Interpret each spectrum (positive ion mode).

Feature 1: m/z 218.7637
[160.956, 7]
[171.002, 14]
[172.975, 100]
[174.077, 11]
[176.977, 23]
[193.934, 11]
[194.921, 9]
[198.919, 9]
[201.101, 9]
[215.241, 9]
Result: Likely inorganic or metal-containing ion. (p = 0.65). Observed at 1128 s.

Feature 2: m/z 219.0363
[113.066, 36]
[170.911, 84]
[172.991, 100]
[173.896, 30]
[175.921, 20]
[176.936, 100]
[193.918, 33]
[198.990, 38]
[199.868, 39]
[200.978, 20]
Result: Likely inorganic or metal-containing ion. (p = 0.65). Observed at 1135 s.

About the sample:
Sample origin: Fungi
Mass spectrometer: amaZon X
Preparation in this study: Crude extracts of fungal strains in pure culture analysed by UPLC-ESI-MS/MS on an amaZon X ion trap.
Setting: root endosphere isolate
Method: UPLC-ESI-MS/MS, amaZon X
Material: crude extract of pure fungal culture
Title: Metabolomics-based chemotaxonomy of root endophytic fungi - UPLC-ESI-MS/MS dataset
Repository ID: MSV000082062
